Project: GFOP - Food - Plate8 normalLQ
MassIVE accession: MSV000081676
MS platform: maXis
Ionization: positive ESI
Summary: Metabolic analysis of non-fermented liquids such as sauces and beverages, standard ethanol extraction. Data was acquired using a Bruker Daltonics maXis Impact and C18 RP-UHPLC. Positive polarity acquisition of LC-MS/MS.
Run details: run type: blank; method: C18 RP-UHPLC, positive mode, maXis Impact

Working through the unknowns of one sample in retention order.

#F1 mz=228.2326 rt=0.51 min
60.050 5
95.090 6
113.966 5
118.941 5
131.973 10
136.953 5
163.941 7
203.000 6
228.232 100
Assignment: Best ion formula, uncertain: C14H30NO+.

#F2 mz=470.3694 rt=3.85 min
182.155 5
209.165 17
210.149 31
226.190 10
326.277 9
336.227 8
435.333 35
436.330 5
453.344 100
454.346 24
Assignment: [M+NH4]+ of C24H44N4O4; best candidate, uncertain: O=C1CCCCC(=O)NCCCCCCNC(=O)CCCCC(=O)NCCCCCCN1. Estimated probability 0.66.
Structure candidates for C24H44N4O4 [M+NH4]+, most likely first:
  O=C1CCCCC(=O)NCCCCCCNC(=O)CCCCC(=O)NCCCCCCN1 66%
  none of these 34%
Peaks:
  209.165 C12H21N2O+
  210.149 C12H20NO2+
  435.333 C24H43N4O3+ (loss of H2O + NH3)
  436.330 C23H42N5O3+ (loss of CH6O)
  453.344 C24H45N4O4+ (loss of NH3)

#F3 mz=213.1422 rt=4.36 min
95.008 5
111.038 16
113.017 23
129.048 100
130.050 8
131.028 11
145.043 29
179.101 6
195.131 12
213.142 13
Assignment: Losses from the precursor: H2O to 195.131. Ranked ion formulas (unconfirmed): C11H21N2S+ (35% of fragment height). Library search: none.

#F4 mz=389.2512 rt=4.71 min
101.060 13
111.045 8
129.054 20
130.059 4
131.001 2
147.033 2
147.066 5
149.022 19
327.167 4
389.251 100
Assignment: Ranked ion formulas (unconfirmed): C18H38NaO7+ (72% of fragment height). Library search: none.

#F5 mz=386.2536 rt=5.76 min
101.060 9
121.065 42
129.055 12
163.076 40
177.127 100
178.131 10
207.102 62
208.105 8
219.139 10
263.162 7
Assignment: Likely Cc1cc(CCC(=O)OCCOCCOCCO)cc(C(C)(C)C)c1O (C20H32O6, [M+NH4]+). Estimated probability 0.77.
Structure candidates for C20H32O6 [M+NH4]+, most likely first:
  Cc1cc(CCC(=O)OCCOCCOCCO)cc(C(C)(C)C)c1O 77%
  none of these 23%
Peaks:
  101.060 C5H9O2+
  121.065 C8H9O+
  129.055 C6H9O3+
  163.076 C10H11O2+
  177.127 C12H17O+
  207.102 C12H15O3+

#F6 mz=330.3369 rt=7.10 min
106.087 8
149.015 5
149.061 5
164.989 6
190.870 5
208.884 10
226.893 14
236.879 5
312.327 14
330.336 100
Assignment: Best ion formula, uncertain: C20H44NO2+.

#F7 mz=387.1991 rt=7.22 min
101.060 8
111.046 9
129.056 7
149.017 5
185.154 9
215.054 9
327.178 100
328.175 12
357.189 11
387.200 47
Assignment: Losses from the precursor: CH2O to 357.189, C2H4O2 to 327.178. No formula scored well. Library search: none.

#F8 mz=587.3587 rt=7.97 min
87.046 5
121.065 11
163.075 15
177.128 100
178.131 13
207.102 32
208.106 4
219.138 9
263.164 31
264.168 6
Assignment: Ion C34H51O8+, likely [M+H]+ of C34H50O8; structure open. Likely class: Benzene and substituted derivatives. Estimated probability 0.95.
Structure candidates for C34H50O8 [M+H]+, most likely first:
  Cc1cc(CCC(=O)OCCOCCOCCOC(=O)CCc2cc(C)c(O)c(C(C)(C)C)c2)cc(C(C)(C)C)c1O 30%
  none of these 70%
Peaks:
  121.065 C8H9O+
  163.075 C10H11O2+
  177.128 C12H17O+
  207.102 C12H15O3+
  219.138 C14H19O2+
  263.164 C16H23O3+

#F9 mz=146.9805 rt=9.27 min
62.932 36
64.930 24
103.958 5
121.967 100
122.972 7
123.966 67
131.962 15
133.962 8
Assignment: Reads as inorganic or metal-containing ion. Estimated probability 0.80.

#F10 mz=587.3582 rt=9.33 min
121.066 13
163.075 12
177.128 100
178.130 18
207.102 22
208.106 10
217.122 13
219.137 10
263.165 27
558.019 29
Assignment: Ion C34H51O8+, likely [M+H]+ of C34H50O8; structure open. Estimated probability 0.91.
Structure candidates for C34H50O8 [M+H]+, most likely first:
  Cc1cc(CCC(=O)OCCOCCOCCOC(=O)CCc2cc(C)c(O)c(C(C)(C)C)c2)cc(C(C)(C)C)c1O 30%
  none of these 70%
Peaks:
  163.075 C10H11O2+
  177.128 C12H17O+
  207.102 C12H15O3+
  217.122 C14H17O2+
  219.137 C14H19O2+
  263.165 C16H23O3+

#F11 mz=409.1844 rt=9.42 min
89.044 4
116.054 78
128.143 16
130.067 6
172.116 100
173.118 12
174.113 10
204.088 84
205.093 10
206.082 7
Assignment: No formula scored well. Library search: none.

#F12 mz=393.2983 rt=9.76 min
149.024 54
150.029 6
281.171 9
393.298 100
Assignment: Ion C22H42NaO4+, likely [M+Na]+ of C22H42O4; structure open.

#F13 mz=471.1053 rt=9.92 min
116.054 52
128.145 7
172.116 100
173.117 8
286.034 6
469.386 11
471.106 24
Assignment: Reads as aluminium adduct ion (AlC17H25O12Na+). Estimated probability 0.61.

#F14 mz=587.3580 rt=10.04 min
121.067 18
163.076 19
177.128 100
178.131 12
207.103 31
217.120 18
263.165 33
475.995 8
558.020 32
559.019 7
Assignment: Tentatively Cc1cc(CCC(=O)OCCOCCOCCOC(=O)CCc2cc(C)c(O)c(C(C)(C)C)c2)cc(C(C)(C)C)c1O or a related isomer (C34H50O8, [M+H]+). Another ion of the same compound would help confirm this. Estimated probability 0.54.
Peaks:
  163.076 C10H11O2+
  177.128 C12H17O+
  207.103 C12H15O3+
  263.165 C16H23O3+

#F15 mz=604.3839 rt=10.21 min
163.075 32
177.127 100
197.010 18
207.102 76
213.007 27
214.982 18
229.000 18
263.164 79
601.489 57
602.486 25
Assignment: Best ion formula, uncertain: C34H54NO8+. Estimated probability 0.87.
Peaks:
  163.075 C10H11O2+
  177.127 C12H17O+
  207.102 C12H15O3+
  263.164 C16H23O3+
